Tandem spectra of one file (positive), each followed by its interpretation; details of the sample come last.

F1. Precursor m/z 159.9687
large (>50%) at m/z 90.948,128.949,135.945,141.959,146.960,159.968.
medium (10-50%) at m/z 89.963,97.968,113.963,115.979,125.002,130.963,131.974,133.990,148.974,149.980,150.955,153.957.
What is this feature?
Likely inorganic or metal-containing ion. This scan alone may not settle the call. Retention 765 s.

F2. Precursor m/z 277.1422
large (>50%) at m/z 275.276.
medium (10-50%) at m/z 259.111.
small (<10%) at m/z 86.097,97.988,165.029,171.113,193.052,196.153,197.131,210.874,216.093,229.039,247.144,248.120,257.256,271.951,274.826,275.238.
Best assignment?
Best ion formula, uncertain: C14H22NaO4+. Another ion of the same compound would help confirm this. Some main peaks are unassigned, so the spectrum may be mixed. Retention 207 s.

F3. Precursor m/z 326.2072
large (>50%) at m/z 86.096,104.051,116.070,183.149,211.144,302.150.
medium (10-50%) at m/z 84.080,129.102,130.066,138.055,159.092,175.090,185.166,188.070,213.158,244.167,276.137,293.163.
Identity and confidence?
Best ion formula, uncertain: C16H28N3O4+. This spectrum alone may not be enough to confirm it. Retention 129 s.

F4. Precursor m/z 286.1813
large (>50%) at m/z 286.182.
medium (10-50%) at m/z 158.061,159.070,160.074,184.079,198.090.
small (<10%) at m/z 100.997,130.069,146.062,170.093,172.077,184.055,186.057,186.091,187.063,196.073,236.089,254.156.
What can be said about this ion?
Precursor loses CH4O to 254.156. Fragment formulas: 198.090 C13H12NO+, 160.074 C10H10NO+. Ion C18H24NO2+, likely [M+H]+ of C18H23NO2; structure open. Retention 243 s.

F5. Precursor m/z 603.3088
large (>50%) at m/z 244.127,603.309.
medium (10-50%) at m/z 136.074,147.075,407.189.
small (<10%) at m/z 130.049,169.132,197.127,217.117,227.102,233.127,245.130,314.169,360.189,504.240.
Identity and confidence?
Fragments: 244.127 C10H18N3O4+, 147.075 C5H11N2O3+. Likely CC(C)C(N)C(=O)N1CCCC1C(=O)NC(Cc1ccc(O)cc1)C(=O)N1CCCC1C(=O)NC(CCC(N)=O)C(=O)O or a close isomer (C29H42N6O8, [M+H]+). Likely class: Polypeptides. Retention 138 s.
Candidates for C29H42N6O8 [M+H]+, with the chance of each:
- 0.76 CC(C)C(N)C(=O)N1CCCC1C(=O)NC(Cc1ccc(O)cc1)C(=O)N1CCCC1C(=O)NC(CCC(N)=O)C(=O)O
- 0.24 none of these

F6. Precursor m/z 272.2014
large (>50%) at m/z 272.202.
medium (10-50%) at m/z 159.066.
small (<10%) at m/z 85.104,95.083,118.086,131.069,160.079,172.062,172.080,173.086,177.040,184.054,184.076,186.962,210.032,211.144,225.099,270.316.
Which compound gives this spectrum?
Tentatively 2-Nonylquinolin-4(1h)-One, CCCCCCCCCc1cc(=O)c2ccccc2[nH]1 (C18H25NO, [M+H]+). Retention 255 s.

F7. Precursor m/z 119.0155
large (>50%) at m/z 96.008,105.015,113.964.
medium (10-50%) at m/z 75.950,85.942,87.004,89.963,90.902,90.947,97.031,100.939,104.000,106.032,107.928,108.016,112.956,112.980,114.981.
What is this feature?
Likely inorganic or metal-containing ion. This scan alone may not settle the call. Retention 619 s.

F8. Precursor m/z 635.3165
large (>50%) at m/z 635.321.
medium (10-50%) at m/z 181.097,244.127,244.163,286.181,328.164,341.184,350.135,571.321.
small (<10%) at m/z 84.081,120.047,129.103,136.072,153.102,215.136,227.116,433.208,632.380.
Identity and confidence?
Low-mass fragments fit 84.081 C5H10N+. Commonly read as 84.081 (lysine or pipecolate immonium), though other structures fit. No confident formula. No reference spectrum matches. Retention 112 s.

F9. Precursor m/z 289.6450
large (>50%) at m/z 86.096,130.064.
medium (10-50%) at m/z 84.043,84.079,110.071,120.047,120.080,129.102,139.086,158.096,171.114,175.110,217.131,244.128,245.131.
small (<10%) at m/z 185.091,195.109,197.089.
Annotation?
Low-mass fragments fit 86.096 C5H12N+, 84.079 C5H10N+. Commonly read as 86.096 (leucine or isoleucine immonium), 84.079 (lysine or pipecolate immonium), though other structures fit. No confident formula. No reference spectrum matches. Retention 130 s.

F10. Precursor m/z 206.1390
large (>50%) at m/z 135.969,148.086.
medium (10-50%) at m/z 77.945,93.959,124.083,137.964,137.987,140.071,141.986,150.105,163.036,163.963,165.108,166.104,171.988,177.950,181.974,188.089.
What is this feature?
Best ion formula, uncertain: C10H16N5+. This scan alone may not settle the call. Some main peaks are unassigned, so the spectrum may be mixed. Retention 602 s.

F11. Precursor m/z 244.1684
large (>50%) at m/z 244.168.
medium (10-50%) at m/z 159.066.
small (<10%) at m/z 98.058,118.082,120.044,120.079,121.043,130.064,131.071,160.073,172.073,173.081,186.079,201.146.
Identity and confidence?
Ion C16H22NO+, likely [M+H]+ of C16H21NO; structure open. This scan alone may not settle the call. Retention 212 s.
Candidates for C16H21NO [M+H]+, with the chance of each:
- 0.16 HHQ, CCCCCCCc1cc(=O)c2ccccc2[nH]1
- 0.05 2-(5-methylhexyl)-1H-quinolin-4-one, CC(C)CCCCc1cc(=O)c2ccccc2[nH]1
- 0.79 none of these

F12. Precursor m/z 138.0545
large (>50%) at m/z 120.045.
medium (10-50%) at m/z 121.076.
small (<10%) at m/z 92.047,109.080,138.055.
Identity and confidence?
Precursor loses H2O to 120.045. Candidate ion formulas, none certain: C7H8NO2+ (44% of fragment height). The first would be C7H7NO2 as [M+H]+. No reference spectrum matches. Retention 113 s.

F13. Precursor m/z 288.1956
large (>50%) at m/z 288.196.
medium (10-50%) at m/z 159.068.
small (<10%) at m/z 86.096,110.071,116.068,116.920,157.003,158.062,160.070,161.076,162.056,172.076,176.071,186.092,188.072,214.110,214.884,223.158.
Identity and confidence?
Fragments: 186.092 C12H12NO+, 172.076 C11H10NO+, 162.056 C9H8NO2+, 86.096 C5H12N+. Best ion formula, uncertain: C18H26NO2+. Retention 255 s.

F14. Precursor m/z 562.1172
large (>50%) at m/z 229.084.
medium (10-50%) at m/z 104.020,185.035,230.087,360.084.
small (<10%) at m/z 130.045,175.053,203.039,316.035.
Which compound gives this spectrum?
Candidate ion formulas, none certain: C21H28N3O11S2+ (100% of fragment height). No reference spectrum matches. Retention 150 s.

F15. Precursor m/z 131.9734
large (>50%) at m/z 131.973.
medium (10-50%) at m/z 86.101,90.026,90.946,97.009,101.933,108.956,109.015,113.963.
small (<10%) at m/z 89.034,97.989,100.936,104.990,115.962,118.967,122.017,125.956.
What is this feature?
Likely inorganic or metal-containing ion. Retention 641 s.

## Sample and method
Organism listed for the study: Escherichia coli
Instrument: maXis 4G
Run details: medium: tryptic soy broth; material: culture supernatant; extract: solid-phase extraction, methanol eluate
Title: AMG Bloom Attack
MassIVE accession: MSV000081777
